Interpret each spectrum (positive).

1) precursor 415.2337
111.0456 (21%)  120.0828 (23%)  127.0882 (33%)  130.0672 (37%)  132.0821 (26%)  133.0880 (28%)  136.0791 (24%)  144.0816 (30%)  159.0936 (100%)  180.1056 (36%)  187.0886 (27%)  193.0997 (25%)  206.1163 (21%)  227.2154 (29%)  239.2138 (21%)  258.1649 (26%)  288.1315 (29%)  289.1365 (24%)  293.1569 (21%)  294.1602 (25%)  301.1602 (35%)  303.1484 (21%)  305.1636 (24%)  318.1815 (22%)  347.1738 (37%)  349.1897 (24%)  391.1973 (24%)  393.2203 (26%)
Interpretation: No annotation. Elutes at 4.5 min.

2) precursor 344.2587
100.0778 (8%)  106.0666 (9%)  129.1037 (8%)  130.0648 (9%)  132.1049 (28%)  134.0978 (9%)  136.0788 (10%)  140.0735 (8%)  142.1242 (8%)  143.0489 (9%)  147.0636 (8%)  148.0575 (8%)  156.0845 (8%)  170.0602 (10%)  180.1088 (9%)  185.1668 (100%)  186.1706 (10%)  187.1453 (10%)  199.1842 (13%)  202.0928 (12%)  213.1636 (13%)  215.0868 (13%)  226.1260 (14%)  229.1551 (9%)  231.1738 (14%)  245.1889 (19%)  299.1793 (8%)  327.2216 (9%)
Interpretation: Fragments with one fitting formula: 130.0648 C9H8N+. Elutes at 3.7 min.

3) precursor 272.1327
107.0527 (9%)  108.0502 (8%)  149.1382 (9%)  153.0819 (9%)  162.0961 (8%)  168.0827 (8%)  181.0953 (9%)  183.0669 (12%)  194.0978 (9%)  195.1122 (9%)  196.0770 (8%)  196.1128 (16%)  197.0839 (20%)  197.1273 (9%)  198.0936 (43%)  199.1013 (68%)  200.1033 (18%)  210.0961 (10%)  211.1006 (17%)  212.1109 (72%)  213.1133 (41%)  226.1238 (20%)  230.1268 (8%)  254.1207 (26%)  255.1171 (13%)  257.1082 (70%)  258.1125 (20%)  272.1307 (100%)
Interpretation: Neutral losses: C2H4O2 to 212.1109. Fragments with one fitting formula: 149.1382 C5H17N4O+. Elutes at 5.9 min.

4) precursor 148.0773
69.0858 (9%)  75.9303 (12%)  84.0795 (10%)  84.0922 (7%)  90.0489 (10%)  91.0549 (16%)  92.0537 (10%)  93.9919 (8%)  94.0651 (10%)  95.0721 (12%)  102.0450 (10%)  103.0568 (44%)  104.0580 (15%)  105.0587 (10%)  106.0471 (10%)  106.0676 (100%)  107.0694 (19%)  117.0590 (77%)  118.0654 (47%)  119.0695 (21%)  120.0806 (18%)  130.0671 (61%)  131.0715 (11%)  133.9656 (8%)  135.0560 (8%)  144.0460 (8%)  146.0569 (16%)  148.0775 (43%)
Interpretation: Tentative composition C6H14NOS+. The call may need more than this one scan. Confidence 0.69. Elutes at 3.9 min.
Peak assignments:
- 84.0795 C5H10N+
- 94.0651 C6H8N+
- 103.0568 C5H11S+
- 106.0676 C4H12NS+
- 130.0671 C6H12NS+
- 148.0775 precursor

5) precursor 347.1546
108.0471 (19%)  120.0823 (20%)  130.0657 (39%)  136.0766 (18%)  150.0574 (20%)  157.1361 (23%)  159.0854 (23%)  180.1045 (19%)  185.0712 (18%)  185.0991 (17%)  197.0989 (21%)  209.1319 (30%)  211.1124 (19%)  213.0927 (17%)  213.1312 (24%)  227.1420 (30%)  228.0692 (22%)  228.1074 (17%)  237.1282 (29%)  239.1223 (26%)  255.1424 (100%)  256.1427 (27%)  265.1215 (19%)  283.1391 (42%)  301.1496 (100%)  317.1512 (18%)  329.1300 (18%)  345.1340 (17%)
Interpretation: Neutral losses: CH2O2 to 301.1496, CH2O2 + H2O to 283.1391. Elutes at 3.9 min.

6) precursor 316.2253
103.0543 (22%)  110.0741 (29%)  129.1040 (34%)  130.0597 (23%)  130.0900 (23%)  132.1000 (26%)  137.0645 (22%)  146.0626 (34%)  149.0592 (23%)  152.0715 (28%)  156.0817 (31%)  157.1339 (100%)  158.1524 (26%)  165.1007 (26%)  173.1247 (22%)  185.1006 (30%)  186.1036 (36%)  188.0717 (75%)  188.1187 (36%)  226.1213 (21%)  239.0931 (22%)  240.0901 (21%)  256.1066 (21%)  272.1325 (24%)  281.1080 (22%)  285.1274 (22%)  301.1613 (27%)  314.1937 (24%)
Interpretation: Tentative composition C20H30NO2+. Some main peaks are unassigned, so the spectrum may be mixed. Elutes at 3.5 min.

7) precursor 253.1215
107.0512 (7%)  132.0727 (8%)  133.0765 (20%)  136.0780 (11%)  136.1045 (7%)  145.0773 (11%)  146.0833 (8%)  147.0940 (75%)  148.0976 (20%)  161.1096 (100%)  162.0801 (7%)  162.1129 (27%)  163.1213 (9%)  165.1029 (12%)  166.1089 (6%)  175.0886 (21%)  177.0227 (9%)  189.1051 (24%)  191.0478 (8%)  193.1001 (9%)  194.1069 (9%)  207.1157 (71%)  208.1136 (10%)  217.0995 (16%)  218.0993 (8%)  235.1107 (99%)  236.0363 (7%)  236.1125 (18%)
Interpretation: Neutral losses: H2O to 235.1107, 2 H2O to 217.0995, CH2O2 to 207.1157, CH2O2 + H2O to 189.1051. Fragments with one fitting formula: 163.1213 C10H15N2+. Elutes at 3.7 min.

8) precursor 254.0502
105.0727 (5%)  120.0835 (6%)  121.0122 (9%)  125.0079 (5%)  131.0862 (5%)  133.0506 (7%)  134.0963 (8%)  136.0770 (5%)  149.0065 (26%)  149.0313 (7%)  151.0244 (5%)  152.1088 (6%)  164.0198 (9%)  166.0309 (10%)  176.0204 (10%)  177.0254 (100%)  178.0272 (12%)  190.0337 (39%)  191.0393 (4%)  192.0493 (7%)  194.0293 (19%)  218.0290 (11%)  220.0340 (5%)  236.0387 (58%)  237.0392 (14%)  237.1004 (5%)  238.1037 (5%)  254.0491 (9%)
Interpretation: Neutral losses: H2O to 236.0387, 2 H2O to 218.0290, C2H4O2 to 194.0293, CH2O2 + H2O to 190.0337. Tentative formulas, best first: C8H16NO4S2+ 0.08. Elutes at 3.5 min.

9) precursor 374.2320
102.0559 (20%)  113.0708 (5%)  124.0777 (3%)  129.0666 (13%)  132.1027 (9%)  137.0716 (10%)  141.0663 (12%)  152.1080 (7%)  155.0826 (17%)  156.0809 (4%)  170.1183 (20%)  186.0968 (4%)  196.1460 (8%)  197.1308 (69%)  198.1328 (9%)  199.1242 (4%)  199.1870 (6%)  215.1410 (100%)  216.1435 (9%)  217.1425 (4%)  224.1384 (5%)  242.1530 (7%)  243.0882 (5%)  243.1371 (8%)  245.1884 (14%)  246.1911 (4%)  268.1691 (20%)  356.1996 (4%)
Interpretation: Tentative composition C22H32NO4+. This scan alone may not settle the call. Confidence 0.65. Elutes at 3.5 min.
Peak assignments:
- 197.1308 C15H17+
- 215.1410 C15H19O+
- 242.1530 C16H20NO+
- 243.1371 C16H19O2+
- 245.1884 C17H25O+
- 268.1691 C18H22NO+

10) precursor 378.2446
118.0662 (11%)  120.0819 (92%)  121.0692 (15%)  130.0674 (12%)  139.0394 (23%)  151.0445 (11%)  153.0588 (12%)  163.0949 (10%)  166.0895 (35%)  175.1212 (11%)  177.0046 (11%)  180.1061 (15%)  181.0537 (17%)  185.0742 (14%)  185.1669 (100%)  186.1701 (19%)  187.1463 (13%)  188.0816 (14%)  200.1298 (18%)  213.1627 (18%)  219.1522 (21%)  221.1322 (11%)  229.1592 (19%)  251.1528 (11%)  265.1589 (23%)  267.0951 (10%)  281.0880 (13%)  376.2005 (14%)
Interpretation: Tentative composition C22H36NO2S+. This scan alone may not settle the call. Elutes at 4.0 min.

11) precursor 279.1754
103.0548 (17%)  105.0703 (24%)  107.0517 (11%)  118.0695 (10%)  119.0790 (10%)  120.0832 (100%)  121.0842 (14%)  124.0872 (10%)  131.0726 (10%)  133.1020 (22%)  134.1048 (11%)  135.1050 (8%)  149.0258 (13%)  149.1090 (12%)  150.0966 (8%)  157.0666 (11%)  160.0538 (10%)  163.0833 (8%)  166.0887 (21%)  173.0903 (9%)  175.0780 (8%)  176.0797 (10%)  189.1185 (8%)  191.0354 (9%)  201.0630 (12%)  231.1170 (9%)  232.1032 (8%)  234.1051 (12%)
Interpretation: Unknown. Elutes at 4.2 min.

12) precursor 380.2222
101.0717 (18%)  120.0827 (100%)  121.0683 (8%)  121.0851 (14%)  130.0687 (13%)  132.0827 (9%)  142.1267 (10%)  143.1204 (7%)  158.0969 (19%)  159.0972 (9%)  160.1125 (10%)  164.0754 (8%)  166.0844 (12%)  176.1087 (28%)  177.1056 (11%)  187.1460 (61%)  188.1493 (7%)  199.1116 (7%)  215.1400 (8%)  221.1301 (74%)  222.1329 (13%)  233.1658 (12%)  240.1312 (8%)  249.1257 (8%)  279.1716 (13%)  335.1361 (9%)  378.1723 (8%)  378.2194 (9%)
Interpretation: Tentative composition C21H34NO3S+. Class: Carboxylic acids and derivatives. Confidence 0.59. Elutes at 3.9 min.
Ranked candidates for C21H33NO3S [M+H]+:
- CCCCCCCCCCSCC(=O)NC(Cc1ccccc1)C(=O)O (in silico) 13%
- other 87%
Peak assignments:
- 120.0827 C5H14NS+
- 132.0827 C6H14NS+
- 166.0844 C9H12NO2+
- 176.1087 C8H18NOS+
- 187.1460 C14H19+
- 215.1400 C15H19O+
- 279.1716 C20H23O+

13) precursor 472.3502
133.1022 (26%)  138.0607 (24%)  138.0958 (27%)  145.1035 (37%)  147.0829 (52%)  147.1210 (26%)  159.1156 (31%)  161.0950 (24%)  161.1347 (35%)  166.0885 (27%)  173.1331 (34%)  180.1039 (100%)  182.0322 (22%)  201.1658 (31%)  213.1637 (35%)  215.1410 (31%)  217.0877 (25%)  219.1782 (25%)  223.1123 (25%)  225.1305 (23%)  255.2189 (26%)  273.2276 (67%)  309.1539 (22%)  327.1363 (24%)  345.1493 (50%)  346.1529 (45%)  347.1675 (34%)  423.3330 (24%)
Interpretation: Fragments with one fitting formula: 159.1156 C12H15+. Elutes at 5.9 min.

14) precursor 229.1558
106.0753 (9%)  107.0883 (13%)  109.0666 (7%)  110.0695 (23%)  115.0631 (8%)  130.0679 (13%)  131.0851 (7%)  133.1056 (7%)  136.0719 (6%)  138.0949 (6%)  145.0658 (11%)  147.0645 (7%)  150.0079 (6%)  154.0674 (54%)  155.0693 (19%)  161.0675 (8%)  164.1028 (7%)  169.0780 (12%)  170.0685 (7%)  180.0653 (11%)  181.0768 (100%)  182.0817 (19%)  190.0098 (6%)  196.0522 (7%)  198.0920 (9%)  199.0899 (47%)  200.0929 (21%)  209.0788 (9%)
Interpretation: Unassigned. Elutes at 3.5 min.

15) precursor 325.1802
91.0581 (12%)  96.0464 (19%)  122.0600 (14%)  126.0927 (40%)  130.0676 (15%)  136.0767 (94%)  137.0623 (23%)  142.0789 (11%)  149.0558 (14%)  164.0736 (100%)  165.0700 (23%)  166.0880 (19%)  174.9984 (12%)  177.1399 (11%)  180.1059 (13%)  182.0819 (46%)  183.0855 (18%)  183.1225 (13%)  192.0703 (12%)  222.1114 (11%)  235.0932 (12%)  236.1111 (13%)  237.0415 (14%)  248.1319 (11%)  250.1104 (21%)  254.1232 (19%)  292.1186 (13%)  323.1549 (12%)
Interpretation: Fragments with one fitting formula: 122.0600 C7H8NO+. Elutes at 3.8 min.

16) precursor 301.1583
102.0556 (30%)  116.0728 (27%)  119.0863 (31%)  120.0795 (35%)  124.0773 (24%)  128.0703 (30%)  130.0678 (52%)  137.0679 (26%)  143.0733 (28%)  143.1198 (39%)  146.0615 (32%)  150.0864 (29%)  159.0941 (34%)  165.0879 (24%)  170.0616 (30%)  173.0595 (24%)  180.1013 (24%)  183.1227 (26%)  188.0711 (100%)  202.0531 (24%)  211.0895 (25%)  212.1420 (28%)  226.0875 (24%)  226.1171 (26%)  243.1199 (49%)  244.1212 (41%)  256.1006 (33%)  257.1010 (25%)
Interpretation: Neutral losses: C2H7N to 256.1006. Fragments with one fitting formula: 128.0703 C6H10NO2+, 120.0795 C8H10N+. Often a marker: 120.0795 (phenylalanine immonium); isomers are possible. Elutes at 3.7 min.

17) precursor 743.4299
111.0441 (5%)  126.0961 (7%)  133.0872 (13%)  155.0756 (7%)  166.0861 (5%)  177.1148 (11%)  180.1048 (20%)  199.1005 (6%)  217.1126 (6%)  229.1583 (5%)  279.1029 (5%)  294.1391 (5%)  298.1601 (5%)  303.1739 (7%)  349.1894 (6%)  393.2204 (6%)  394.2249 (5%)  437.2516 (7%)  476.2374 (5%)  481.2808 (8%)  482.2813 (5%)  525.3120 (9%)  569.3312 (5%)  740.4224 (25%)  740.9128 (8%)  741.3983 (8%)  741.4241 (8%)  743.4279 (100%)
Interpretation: Fragments with one fitting formula: 111.0441 C6H7O2+. Elutes at 5.1 min.

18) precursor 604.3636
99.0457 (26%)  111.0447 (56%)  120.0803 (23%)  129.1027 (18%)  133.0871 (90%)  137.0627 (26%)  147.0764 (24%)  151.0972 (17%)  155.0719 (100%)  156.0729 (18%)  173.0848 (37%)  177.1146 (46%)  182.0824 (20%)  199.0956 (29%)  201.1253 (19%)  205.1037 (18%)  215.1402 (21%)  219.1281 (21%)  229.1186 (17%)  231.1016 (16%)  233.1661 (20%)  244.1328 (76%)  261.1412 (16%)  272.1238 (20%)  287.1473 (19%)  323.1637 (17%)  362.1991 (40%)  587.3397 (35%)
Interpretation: Neutral losses: NH3 to 587.3397. Fragments with one fitting formula: 120.0803 C8H10N+. Often a marker: 120.0803 (phenylalanine immonium); isomers are possible. Elutes at 3.9 min.

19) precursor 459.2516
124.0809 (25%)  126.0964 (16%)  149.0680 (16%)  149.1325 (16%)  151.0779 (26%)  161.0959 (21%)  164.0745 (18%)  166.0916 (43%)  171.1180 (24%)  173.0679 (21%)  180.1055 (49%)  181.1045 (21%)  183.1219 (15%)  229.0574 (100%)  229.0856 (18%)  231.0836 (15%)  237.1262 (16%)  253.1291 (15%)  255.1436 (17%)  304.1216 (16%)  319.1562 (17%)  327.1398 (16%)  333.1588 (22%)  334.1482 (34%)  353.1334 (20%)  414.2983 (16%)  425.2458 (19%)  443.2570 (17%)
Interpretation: No confident match or formula. Elutes at 5.1 min.

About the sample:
The study covers: Homo sapiens, Rattus norvegicus
Mass spectrometer: maXis
Preparation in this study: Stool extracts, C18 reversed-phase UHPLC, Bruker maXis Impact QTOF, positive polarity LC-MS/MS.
Material: stool
Method: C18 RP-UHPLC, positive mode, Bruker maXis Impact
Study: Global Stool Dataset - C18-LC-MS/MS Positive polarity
Keywords: Stool
Repository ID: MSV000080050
